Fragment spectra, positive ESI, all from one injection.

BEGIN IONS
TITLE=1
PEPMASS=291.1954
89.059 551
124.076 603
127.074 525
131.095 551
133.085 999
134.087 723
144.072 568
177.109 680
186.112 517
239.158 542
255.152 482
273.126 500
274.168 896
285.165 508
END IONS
Mass differences fit NH3 to 274.168. Fragments with one fitting formula: 89.059 C4H9O2+. No formula scored well. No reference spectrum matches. Observed at 2.9 min.

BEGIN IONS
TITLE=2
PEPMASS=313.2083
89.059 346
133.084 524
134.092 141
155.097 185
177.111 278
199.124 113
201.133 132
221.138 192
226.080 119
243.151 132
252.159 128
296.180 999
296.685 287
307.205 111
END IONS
Mass differences fit NH3 to 296.180. Fragments with one fitting formula: 89.059 C4H9O2+. No formula scored well. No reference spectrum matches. Observed at 3.0 min.

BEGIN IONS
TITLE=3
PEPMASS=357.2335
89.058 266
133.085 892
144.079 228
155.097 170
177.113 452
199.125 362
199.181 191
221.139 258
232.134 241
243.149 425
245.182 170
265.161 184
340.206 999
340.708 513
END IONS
Mass differences fit NH3 to 340.206. No formula scored well. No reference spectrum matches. Observed at 3.1 min.

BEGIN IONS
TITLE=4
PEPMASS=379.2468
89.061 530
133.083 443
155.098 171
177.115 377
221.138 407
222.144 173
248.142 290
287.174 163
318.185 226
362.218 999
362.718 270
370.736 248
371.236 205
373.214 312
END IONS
Mass differences fit NH3 to 362.218. Fragments with one fitting formula: 89.061 C4H9O2+. No formula scored well. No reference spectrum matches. Observed at 3.2 min.

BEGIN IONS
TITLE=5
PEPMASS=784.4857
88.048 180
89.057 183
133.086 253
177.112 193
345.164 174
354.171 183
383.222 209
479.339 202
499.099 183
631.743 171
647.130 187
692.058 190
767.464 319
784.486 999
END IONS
Ion formula probably C34H74NO18+. A better scan would help confirm this. Observed at 3.3 min.

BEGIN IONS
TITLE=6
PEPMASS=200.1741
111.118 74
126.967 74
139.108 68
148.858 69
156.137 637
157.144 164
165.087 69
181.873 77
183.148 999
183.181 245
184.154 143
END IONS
Ion formula probably C10H22N3O+. This ion alone may not settle the call. Observed at 3.4 min.
Peak assignments: 183.148: C10H19N2O+ loss of NH3 | 156.137: C9H18NO+ loss of CH4N2

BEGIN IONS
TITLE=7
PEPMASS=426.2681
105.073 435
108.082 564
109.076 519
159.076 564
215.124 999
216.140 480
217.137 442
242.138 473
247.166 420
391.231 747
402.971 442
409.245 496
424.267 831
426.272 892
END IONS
Mass differences fit H2O + NH3 to 391.231. Fragments with one fitting formula: 109.076 C6H9N2+, 108.082 C7H10N+. No formula scored well. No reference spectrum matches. Observed at 3.8 min.

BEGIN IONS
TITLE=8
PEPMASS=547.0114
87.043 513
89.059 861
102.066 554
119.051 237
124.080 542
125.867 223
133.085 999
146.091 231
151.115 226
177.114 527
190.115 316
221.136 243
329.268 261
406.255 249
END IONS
Fragments with one fitting formula: 89.059 C4H9O2+, 87.043 C4H7O2+. No formula scored well. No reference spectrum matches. Observed at 4.4 min.

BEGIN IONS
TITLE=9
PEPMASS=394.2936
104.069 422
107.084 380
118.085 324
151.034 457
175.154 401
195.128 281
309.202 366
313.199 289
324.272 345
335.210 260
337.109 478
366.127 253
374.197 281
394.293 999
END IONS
Fragments with one fitting formula: 118.085 C5H12NO2+, 104.069 C4H10NO2+. No formula scored well. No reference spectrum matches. Observed at 4.8 min.

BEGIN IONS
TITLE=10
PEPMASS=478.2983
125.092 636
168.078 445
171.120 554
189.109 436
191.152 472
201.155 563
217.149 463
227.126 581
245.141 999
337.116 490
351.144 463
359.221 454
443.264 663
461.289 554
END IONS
Mass differences fit H2O + NH3 to 443.264. No formula scored well. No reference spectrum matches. Observed at 5.3 min.

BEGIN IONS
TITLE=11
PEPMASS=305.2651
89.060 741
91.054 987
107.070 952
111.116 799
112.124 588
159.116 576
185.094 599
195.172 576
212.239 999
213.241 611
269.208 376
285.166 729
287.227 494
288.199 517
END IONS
Fragments with one fitting formula: 107.070 C4H11O3+, 89.060 C4H9O2+. No formula scored well. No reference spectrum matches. Observed at 5.9 min.

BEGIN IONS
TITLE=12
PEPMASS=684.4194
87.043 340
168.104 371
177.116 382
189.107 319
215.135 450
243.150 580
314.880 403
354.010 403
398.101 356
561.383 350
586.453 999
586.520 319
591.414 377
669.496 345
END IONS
Fragments with one fitting formula: 87.043 C4H7O2+. No formula scored well. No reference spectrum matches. Observed at 6.1 min.

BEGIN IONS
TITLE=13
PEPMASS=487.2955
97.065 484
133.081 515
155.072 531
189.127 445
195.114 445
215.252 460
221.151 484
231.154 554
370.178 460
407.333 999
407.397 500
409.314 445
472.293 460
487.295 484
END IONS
Ion formula probably C22H47O9S+. This ion alone may not settle the call. Some main peaks are unassigned, so the spectrum may be mixed. Observed at 6.4 min.

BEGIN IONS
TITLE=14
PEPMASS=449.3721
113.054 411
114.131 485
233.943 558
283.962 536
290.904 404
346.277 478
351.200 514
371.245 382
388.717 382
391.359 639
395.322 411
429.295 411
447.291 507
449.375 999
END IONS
Ion formula probably C25H50N2NaO3+. A better scan would help confirm this. Some main peaks are unassigned, so the spectrum may be mixed. Observed at 6.6 min.

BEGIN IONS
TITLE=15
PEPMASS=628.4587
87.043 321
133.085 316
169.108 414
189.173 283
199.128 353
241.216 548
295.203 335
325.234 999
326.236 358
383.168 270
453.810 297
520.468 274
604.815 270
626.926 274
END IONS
Fragments with one fitting formula: 87.043 C4H7O2+. No formula scored well. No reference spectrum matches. Observed at 6.8 min.

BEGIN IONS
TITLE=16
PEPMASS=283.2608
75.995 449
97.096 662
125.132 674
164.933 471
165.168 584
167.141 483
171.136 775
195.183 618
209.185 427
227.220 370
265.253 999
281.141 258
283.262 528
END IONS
Ion formula probably C18H35O2+. A better scan would help confirm this. Some main peaks are unassigned, so the spectrum may be mixed. Observed at 6.8 min.

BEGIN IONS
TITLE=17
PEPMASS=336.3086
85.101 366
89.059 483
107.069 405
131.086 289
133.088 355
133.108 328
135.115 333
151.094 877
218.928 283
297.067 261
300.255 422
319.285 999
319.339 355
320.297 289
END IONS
Composition C18H42NO4+; not identified further. A better scan would help confirm this. Some main peaks are unassigned, so the spectrum may be mixed. Observed at 6.9 min.

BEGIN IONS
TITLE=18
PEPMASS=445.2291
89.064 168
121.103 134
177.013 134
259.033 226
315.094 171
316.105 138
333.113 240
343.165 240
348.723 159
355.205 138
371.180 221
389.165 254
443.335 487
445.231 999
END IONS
Ion formula probably C20H39NaO7P+. This ion alone may not settle the call. Observed at 7.0 min.

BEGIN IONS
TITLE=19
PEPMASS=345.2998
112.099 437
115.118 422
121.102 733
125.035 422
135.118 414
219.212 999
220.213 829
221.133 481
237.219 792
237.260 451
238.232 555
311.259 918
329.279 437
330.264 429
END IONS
Fragments with one fitting formula: 121.102 C9H13+. No formula scored well. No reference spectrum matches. Observed at 7.0 min.

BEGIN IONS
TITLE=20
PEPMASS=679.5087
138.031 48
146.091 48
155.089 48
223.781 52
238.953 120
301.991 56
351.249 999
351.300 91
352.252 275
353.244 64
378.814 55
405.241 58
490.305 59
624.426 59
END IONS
Tentatively the lipid MG 16:1 (C19H36O4, [2M+Na]+). This ion alone may not settle the call. Observed at 7.0 min.
Peak assignments: 351.249: C19H36NaO4+

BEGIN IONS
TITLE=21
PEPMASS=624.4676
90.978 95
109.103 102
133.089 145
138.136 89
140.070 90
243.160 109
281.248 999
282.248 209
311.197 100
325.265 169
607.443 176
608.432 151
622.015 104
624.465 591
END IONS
Mass differences fit NH3 to 607.443. No formula scored well. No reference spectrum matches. Observed at 7.4 min.

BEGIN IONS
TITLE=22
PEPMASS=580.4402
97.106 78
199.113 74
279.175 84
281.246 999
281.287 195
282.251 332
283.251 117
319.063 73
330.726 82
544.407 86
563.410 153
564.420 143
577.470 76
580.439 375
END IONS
Mass differences fit NH3 to 563.410. No formula scored well. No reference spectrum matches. Observed at 7.4 min.

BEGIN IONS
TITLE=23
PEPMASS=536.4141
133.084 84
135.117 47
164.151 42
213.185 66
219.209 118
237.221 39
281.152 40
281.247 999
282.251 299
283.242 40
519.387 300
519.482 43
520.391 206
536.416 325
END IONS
Mass differences fit NH3 to 519.387. No formula scored well. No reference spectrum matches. Observed at 7.5 min.

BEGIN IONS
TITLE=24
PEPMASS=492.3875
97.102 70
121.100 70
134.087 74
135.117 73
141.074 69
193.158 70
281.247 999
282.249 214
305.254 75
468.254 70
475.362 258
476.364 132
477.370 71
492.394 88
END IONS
Mass differences fit NH3 to 475.362. Fragments with one fitting formula: 135.117 C10H15+, 97.102 C7H13+. No formula scored well. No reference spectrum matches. Observed at 7.5 min.

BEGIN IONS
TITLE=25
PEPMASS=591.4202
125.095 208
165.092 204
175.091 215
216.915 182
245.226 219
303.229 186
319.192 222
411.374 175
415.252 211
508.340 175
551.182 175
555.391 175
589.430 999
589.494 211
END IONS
Ion formula probably C35H59O7+. A better scan would help confirm this. Some main peaks are unassigned, so the spectrum may be mixed. Observed at 7.5 min.

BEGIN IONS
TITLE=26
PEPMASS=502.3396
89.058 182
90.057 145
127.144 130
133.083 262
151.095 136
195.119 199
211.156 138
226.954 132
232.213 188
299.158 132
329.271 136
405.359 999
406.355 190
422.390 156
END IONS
Ion formula probably C22H44N7O6+. The call may need more than this one scan. Observed at 7.6 min.

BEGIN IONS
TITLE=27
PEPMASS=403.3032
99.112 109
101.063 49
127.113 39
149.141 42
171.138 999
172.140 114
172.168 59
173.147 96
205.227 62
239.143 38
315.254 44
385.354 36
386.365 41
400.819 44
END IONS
Tentatively Triethylene glycol bis(2-ethylhexanoate), CCCCC(CC)C(=O)OCCOCCOCCOC(=O)C(CC)CCCC or a related isomer (C22H42O6, [M+H]+). A better scan would help confirm this. Observed at 7.7 min.
Peak assignments: 315.254: C18H35O4+ loss of C4H8O2 | 171.138: C10H19O2+
Possible structures for C22H42O6 [M+H]+ (probability): Triethylene glycol bis(2-ethylhexanoate), CCCCC(CC)C(=O)OCCOCCOCCOC(=O)C(CC)CCCC: 0.45 | CCCCC(CC)C(=O)OC(C)OCCOC(C)OC(=O)C(CC)CCCC: 0.04 | CCCC(CCC)C(=O)OCCOCCOCCOC(=O)C(CCC)CCC (in silico): 0.03 | other: 0.48

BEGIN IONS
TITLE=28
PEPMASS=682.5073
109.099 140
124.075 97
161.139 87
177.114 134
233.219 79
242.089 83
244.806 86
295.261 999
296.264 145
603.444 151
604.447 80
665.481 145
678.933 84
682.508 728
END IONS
Mass differences fit NH3 to 665.481. Fragments with one fitting formula: 161.139 C6H17N4O+. No formula scored well. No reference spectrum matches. Observed at 7.7 min.

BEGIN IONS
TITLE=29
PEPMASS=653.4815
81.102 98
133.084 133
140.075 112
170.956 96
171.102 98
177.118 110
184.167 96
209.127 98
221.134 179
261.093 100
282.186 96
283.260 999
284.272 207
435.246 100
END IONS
Ion formula probably C34H69O11+. A better scan would help confirm this. Some main peaks are unassigned, so the spectrum may be mixed. Observed at 7.8 min.

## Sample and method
Source: Homo sapiens
MS platform: maXis
Method: C18 positive ESI, maXis Q-TOF
Time: week 1.5
Clinical group: healthy
Material: skin swab, Face
Treatment: no beauty products
Project: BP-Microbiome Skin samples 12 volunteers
